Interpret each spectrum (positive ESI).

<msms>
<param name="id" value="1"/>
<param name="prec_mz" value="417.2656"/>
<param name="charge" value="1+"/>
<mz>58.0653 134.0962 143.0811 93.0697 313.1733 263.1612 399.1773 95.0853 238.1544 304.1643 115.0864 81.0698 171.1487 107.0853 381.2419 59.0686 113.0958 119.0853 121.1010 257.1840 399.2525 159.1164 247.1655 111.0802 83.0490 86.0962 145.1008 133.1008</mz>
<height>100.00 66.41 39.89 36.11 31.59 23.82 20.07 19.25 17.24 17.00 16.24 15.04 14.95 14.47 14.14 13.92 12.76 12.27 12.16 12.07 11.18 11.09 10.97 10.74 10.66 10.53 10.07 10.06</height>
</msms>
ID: By mass alone: 171.1487 C9H19N2O+, 159.1164 C12H15+, 145.1008 C11H13+, 143.0811 C6H11N2O2+, 134.0962 C9H12N+, 133.1008 C10H13+, 121.1010 C9H13+, 119.0853 C9H11+, 115.0864 C5H11N2O+, 113.0958 C7H13O+, 111.0802 C7H11O+, 107.0853 C8H11+, 95.0853 C7H11+, 93.0697 C7H9+, 86.0962 C5H12N+, 83.0490 C5H7O+, 81.0698 C6H9+, 58.0653 C3H8N+. Formula: undetermined. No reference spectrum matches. RT 4.4 min.

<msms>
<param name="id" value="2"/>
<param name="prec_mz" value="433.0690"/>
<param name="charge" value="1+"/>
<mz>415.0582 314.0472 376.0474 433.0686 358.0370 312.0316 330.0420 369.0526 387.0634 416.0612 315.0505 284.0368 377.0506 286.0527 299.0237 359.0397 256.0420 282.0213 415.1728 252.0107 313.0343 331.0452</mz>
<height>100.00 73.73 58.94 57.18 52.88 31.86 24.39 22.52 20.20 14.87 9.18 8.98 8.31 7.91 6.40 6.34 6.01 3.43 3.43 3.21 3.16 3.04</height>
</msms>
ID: Probably not a sample metabolite as such: iron adduct ion, FeC18H21N2O7+. (p = 0.57). RT 4.5 min.

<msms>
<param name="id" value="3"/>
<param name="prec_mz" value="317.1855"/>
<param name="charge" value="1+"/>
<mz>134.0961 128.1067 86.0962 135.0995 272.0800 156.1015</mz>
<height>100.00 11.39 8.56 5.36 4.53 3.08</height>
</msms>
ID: Ion formula probably C18H25N2O3+. (p = 0.89). RT 4.4 min.
Assigned peaks: 86.0962 = C5H12N+ | 128.1067 = C7H14NO+ | 134.0961 = C9H12N+
Structure candidates for C18H26N2O4 [M+H-H2O]+, most likely first: 34% Simplicilliumtide H, CCC(C)C(NC(C)=O)C(=O)N(C)C(Cc1ccccc1)C(=O)O | 6% CC(=O)NC(CC(C)C)C(=O)N(C)C(Cc1ccccc1)C(=O)O (in silico) | 60% other

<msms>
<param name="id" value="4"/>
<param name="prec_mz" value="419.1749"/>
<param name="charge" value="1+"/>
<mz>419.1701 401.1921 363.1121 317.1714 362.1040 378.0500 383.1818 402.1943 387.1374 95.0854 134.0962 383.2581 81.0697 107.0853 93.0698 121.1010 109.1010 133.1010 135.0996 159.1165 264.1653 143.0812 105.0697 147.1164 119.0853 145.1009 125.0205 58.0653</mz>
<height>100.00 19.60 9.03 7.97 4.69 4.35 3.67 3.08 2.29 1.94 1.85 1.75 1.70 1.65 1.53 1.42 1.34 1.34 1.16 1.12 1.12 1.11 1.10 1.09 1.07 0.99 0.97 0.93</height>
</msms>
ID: Neutral losses: C4H8 to 363.1121. By mass alone: 159.1165 C12H15+, 147.1164 C11H15+, 145.1009 C11H13+, 143.0812 C6H11N2O2+, 134.0962 C9H12N+, 133.1010 C10H13+, 121.1010 C9H13+, 119.0853 C9H11+, 109.1010 C8H13+, 107.0853 C8H11+, 105.0697 C8H9+, 95.0854 C7H11+, 93.0698 C7H9+, 81.0697 C6H9+. Formula: undetermined. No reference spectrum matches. RT 4.5 min.

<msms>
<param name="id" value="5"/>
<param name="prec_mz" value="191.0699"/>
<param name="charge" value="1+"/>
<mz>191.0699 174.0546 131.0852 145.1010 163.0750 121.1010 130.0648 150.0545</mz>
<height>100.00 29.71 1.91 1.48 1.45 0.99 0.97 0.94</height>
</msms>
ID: Ion formula C11H11O3+; adduct and structure open. This scan alone may not settle the call. RT 4.5 min.

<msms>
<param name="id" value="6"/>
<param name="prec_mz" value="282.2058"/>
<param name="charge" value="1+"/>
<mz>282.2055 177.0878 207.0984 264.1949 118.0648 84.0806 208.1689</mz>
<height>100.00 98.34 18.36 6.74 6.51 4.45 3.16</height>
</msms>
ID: Ion formula probably C16H28NO3+. This ion alone may not settle the call. Much of the strong signal is not assigned to this ion. RT 4.5 min.

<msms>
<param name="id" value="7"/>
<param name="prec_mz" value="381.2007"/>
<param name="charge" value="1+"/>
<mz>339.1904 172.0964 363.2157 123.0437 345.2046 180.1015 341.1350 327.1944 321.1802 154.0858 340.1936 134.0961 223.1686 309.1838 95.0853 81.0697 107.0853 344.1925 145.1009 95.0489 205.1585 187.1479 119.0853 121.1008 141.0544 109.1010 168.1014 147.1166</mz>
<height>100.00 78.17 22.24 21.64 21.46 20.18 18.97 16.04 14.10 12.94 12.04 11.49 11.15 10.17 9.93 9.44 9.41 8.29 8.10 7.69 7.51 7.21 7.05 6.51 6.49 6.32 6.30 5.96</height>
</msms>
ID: Ion formula probably C19H29N2O6+. This scan alone may not settle the call. (p = 0.71). RT 4.4 min.
Assigned peaks: 81.0697 = C6H9+ | 95.0489 = C6H7O+ | 95.0853 = C7H11+ | 107.0853 = C8H11+ | 109.1010 = C8H13+ | 119.0853 = C9H11+ | 121.1008 = C9H13+ | 123.0437 = C7H7O2+ | 134.0961 = C9H12N+ | 141.0544 = C7H9O3+ | 145.1009 = C11H13+ | 147.1166 = C11H15+ | 154.0858 = C8H12NO2+ | 168.1014 = C9H14NO2+ | 172.0964 = C8H14NO3+ | 180.1015 = C10H14NO2+ | 187.1479 = C14H19+ | 205.1585 = C14H21O+ | 223.1686 = C14H23O2+ | 321.1802 = C17H25N2O4+ (loss of C2H4O2) | 339.1904 = C17H27N2O5+ (loss of C2H2O)

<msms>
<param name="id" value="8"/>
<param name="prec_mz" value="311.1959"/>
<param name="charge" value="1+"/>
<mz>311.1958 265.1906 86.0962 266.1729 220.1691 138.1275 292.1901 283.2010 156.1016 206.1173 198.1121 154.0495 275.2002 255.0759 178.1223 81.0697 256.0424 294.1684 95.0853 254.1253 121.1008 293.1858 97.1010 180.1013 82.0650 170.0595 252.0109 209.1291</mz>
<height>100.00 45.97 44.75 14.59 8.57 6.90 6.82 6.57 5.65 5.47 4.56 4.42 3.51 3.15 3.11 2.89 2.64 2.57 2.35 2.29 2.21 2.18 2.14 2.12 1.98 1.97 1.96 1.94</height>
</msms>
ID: C16H27N2O4+; most likely C16H26N2O4 as [M+H]+. No structure assigned. (p = 0.81). RT 4.5 min.
Assigned peaks: 81.0697 = C6H9+ | 82.0650 = C5H8N+ | 86.0962 = C5H12N+ | 95.0853 = C7H11+ | 97.1010 = C7H13+ | 121.1008 = C9H13+ | 138.1275 = C9H16N+ | 154.0495 = C7H8NO3+ | 156.1016 = C8H14NO2+ | 170.0595 = C11H8NO+ | 178.1223 = C11H16NO+ | 180.1013 = C10H14NO2+ | 198.1121 = C10H16NO3+ | 206.1173 = C12H16NO2+ | 220.1691 = C14H22NO+ (loss of C2H5NO3) | 265.1906 = C15H25N2O2+ (loss of CH2O2) | 283.2010 = C15H27N2O3+ (loss of CO) | 293.1858 = C16H25N2O3+ (loss of H2O) | 294.1684 = C16H24NO4+ (loss of NH3) | 311.1958 = C16H27N2O4+ precursor

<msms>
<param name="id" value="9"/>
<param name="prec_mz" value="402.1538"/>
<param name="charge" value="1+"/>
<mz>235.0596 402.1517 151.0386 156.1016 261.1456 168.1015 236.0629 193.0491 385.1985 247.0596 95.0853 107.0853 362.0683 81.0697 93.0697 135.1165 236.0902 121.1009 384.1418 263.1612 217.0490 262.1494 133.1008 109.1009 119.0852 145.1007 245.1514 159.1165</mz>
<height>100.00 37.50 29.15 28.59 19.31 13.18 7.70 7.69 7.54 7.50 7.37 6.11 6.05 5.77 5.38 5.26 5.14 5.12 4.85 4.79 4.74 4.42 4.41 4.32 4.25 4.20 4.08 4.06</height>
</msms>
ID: C21H24NO7+; most likely C21H23NO7 as [M+H]+. No structure assigned. (p = 0.86). RT 4.5 min.
Assigned peaks: 81.0697 = C6H9+ | 93.0697 = C7H9+ | 95.0853 = C7H11+ | 107.0853 = C8H11+ | 109.1009 = C8H13+ | 119.0852 = C9H11+ | 121.1009 = C9H13+ | 133.1008 = C10H13+ | 135.1165 = C10H15+ | 145.1007 = C11H13+ | 151.0386 = C8H7O3+ | 156.1016 = C8H14NO2+ | 159.1165 = C12H15+ | 168.1015 = C9H14NO2+ | 193.0491 = C10H9O4+ | 217.0490 = C12H9O4+ | 235.0596 = C12H11O5+ | 247.0596 = C13H11O5+ | 384.1418 = C21H22NO6+ (loss of H2O) | 402.1517 = C21H24NO7+ precursor

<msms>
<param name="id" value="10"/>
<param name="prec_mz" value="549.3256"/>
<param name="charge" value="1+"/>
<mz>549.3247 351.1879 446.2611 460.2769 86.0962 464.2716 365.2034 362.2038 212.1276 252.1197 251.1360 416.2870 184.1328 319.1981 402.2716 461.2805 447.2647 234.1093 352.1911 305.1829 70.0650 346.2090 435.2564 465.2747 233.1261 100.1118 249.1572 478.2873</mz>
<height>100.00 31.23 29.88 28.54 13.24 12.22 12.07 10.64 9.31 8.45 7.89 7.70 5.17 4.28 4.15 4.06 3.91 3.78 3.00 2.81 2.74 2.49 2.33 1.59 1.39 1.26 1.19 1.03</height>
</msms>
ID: Ion formula probably C26H46N4NaO7+. (p = 0.59). RT 4.4 min.
Assigned peaks: 70.0650 = C4H8N+ | 86.0962 = C5H12N+ | 100.1118 = C6H14N+ | 184.1328 = C10H18NO2+ | 212.1276 = C11H18NO3+ | 233.1261 = C11H18N2NaO2+ | 234.1093 = C11H17NNaO3+ | 251.1360 = C11H20N2NaO3+ | 252.1197 = C11H19NNaO4+ | 305.1829 = C15H26N2NaO3+ | 346.2090 = C17H29N3NaO3+ | 362.2038 = C17H29N3NaO4+ | 402.2716 = C21H37N3NaO3+ | 416.2870 = C22H39N3NaO3+ | 435.2564 = C20H36N4NaO5+ | 446.2611 = C22H37N3NaO5+ | 460.2769 = C23H39N3NaO5+ (loss of C3H7NO2) | 464.2716 = C22H39N3NaO6+ (loss of C4H7NO) | 549.3247 = C26H46N4NaO7+ precursor

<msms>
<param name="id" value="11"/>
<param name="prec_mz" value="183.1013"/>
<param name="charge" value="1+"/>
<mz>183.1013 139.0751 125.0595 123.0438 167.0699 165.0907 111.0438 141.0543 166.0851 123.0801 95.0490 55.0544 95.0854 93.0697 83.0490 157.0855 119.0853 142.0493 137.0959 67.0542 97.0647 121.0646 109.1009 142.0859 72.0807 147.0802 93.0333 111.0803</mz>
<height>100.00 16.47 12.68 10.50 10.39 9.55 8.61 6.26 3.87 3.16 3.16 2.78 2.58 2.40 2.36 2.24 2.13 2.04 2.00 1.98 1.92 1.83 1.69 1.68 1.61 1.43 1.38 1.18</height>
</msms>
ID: C10H15O3+; most likely C10H14O3 as [M+H]+. No structure assigned. (p = 0.85). RT 4.4 min.
Assigned peaks: 55.0544 = C4H7+ | 67.0542 = C5H7+ | 83.0490 = C5H7O+ | 93.0333 = C6H5O+ (loss of C4H10O2) | 93.0697 = C7H9+ (loss of C3H6O3) | 95.0490 = C6H7O+ (loss of C4H8O2) | 95.0854 = C7H11+ (loss of C3H4O3) | 97.0647 = C6H9O+ (loss of C4H6O2) | 109.1009 = C8H13+ (loss of C2H2O3) | 111.0438 = C6H7O2+ (loss of C4H8O) | 111.0803 = C7H11O+ (loss of C3H4O2) | 119.0853 = C9H11+ (loss of CH2O2 + H2O) | 121.0646 = C8H9O+ (loss of C2H6O2) | 123.0438 = C7H7O2+ (loss of C3H8O) | 123.0801 = C8H11O+ (loss of C2H4O2) | 125.0595 = C7H9O2+ (loss of C3H6O) | 137.0959 = C9H13O+ (loss of CH2O2) | 139.0751 = C8H11O2+ (loss of C2H4O) | 141.0543 = C7H9O3+ (loss of C3H6) | 147.0802 = C10H11O+ (loss of 2 H2O) | 157.0855 = C8H13O3+ (loss of C2H2) | 165.0907 = C10H13O2+ (loss of H2O) | 167.0699 = C9H11O3+ (loss of CH4) | 183.1013 = C10H15O3+ precursor

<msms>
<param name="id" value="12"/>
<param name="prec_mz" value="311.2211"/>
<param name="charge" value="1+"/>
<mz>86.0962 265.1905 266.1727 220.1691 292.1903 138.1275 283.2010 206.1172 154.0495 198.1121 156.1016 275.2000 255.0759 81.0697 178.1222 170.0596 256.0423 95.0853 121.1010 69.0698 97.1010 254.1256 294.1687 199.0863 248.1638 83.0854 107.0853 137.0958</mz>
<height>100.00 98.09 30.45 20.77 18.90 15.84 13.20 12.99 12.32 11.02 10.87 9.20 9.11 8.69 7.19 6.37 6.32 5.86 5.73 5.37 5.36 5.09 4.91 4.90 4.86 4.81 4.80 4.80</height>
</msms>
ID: By mass alone: 138.1275 C9H16N+, 121.1010 C9H13+, 97.1010 C7H13+, 95.0853 C7H11+, 86.0962 C5H12N+, 81.0697 C6H9+, 69.0698 C5H9+. Commonly read as 86.0962 (leucine or isoleucine immonium), though other structures fit. Formula: undetermined. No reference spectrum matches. RT 4.5 min.

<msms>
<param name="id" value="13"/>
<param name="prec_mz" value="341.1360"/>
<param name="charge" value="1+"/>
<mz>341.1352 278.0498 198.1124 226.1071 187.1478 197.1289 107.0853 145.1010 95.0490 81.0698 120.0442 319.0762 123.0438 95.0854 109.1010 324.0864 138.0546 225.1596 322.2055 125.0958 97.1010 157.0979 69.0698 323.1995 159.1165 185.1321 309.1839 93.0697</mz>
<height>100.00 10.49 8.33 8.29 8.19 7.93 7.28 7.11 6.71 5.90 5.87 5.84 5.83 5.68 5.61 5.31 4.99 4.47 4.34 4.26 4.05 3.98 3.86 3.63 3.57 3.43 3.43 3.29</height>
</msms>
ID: By mass alone: 159.1165 C12H15+, 145.1010 C11H13+, 138.0546 C7H8NO2+, 125.0958 C8H13O+, 123.0438 C7H7O2+, 109.1010 C8H13+, 107.0853 C8H11+, 97.1010 C7H13+, 95.0854 C7H11+, 95.0490 C6H7O+, 93.0697 C7H9+, 81.0698 C6H9+, 69.0698 C5H9+. Formula: undetermined. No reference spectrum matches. RT 4.4 min.

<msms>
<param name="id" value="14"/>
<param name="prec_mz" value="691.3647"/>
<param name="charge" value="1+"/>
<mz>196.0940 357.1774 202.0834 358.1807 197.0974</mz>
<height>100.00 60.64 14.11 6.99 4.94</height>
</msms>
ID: Ion formula probably C36H52N4NaO8+. Likely class: Carboxylic acids and derivatives. (p = 0.67). RT 4.4 min.
Assigned peaks: 196.0940 = C8H15NNaO3+ | 202.0834 = C10H13NNaO2+

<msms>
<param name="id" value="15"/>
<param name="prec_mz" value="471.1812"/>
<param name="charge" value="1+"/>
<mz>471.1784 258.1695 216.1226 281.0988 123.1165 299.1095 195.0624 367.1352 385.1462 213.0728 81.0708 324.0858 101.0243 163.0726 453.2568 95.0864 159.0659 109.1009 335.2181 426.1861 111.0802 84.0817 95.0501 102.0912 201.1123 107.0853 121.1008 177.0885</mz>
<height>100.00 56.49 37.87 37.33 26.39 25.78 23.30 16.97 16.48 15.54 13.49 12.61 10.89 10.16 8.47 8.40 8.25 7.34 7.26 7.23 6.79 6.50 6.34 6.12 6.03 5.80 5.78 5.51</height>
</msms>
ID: By mass alone: 123.1165 C9H15+, 121.1008 C9H13+, 111.0802 C7H11O+, 109.1009 C8H13+, 107.0853 C8H11+, 102.0912 C5H12NO+. Formula: undetermined. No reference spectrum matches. RT 4.5 min.

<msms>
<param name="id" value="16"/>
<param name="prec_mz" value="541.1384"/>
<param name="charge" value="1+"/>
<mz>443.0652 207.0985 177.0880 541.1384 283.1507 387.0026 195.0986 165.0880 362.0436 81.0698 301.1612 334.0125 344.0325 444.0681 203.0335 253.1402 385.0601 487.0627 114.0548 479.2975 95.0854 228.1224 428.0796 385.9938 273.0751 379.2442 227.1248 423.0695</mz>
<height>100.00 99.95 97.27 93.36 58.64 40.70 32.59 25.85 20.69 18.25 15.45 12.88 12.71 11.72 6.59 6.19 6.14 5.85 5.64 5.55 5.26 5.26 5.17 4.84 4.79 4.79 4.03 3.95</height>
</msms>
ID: Formula candidates: C17H31N2NaO14P+ (91% of fragment height). The first would be C17H31N2O14P as [M+Na]+. If C17H31N2NaO14P+: peaks explained: 443.0652 C11H21N2NaO13P+, 387.0026 C7H13N2NaO13P+, 283.1507 C13H24NaO5+, 253.1402 C12H22NaO4+, 228.1224 C11H18NO4+, 227.1248 C10H20NaO4+, 207.0985 C10H16NaO3+, 195.0986 C9H16NaO3+, 177.0880 C9H14NaO2+, 165.0880 C8H14NaO2+, 114.0548 C5H8NO2+, 95.0854 C7H11+, 81.0698 C6H9+. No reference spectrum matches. RT 4.4 min.

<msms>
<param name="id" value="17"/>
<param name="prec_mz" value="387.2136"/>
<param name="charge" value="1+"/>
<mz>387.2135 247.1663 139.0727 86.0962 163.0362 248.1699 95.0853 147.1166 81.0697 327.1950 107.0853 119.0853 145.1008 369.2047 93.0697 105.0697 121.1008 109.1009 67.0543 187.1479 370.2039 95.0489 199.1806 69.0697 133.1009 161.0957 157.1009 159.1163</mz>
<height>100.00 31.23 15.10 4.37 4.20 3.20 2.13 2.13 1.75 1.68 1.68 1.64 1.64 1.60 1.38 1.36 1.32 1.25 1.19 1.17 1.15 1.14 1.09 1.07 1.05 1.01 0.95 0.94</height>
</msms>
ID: By mass alone: 147.1166 C11H15+, 145.1008 C11H13+, 119.0853 C9H11+, 107.0853 C8H11+, 95.0853 C7H11+, 86.0962 C5H12N+, 81.0697 C6H9+. Formula: undetermined. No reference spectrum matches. RT 4.4 min.

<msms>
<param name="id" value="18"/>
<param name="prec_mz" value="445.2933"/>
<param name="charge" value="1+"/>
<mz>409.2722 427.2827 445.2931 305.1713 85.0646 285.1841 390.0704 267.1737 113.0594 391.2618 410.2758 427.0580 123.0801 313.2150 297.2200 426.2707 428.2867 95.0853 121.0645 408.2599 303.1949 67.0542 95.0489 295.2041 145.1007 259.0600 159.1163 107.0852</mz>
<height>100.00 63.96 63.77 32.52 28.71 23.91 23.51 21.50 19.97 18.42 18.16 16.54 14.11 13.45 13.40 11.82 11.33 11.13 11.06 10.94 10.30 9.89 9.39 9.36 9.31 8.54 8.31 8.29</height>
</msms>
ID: C27H41O5+; most likely C27H40O5 as [M+H]+. No structure assigned. Likely class: Steroids and steroid derivatives. (p = 0.79). RT 4.5 min.
Assigned peaks: 67.0542 = C5H7+ | 85.0646 = C5H9O+ | 95.0489 = C6H7O+ | 95.0853 = C7H11+ | 107.0852 = C8H11+ | 113.0594 = C6H9O2+ | 121.0645 = C8H9O+ | 123.0801 = C8H11O+ | 145.1007 = C11H13+ | 159.1163 = C12H15+ | 267.1737 = C19H23O+ | 285.1841 = C19H25O2+ | 295.2041 = C21H27O+ | 297.2200 = C21H29O+ | 303.1949 = C19H27O3+ | 313.2150 = C21H29O2+ | 391.2618 = C27H35O2+ (loss of 3 H2O) | 409.2722 = C27H37O3+ (loss of 2 H2O) | 427.2827 = C27H39O4+ (loss of H2O) | 445.2931 = C27H41O5+ precursor

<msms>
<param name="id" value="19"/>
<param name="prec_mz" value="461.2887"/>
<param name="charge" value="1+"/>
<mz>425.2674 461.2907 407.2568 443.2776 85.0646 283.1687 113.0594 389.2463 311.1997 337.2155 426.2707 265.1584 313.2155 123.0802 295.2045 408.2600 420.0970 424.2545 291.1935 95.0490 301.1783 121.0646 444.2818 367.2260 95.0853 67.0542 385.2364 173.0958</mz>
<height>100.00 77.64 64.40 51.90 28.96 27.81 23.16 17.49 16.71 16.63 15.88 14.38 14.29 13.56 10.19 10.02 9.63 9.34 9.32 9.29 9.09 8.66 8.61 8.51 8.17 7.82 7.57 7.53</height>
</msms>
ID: C27H41O6+; most likely C27H40O6 as [M+H]+. No structure assigned. (p = 0.76). RT 4.4 min.
Assigned peaks: 67.0542 = C5H7+ | 85.0646 = C5H9O+ | 95.0490 = C6H7O+ | 95.0853 = C7H11+ | 113.0594 = C6H9O2+ | 121.0646 = C8H9O+ | 123.0802 = C8H11O+ | 173.0958 = C12H13O+ | 283.1687 = C19H23O2+ | 295.2045 = C21H27O+ | 301.1783 = C19H25O3+ | 311.1997 = C21H27O2+ | 313.2155 = C21H29O2+ | 367.2260 = C24H31O3+ (loss of C3H10O3) | 385.2364 = C24H33O4+ (loss of C3H8O2) | 389.2463 = C27H33O2+ (loss of H8O4) | 407.2568 = C27H35O3+ (loss of 3 H2O) | 425.2674 = C27H37O4+ (loss of 2 H2O) | 443.2776 = C27H39O5+ (loss of H2O) | 461.2907 = C27H41O6+ precursor

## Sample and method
Acquired on: Q Exactive
Run type: pooled QC
Method: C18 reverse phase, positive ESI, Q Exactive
Dataset: Chemical and Genetic Fungal Diversity
Tags: LCMS, ALTERNARIA
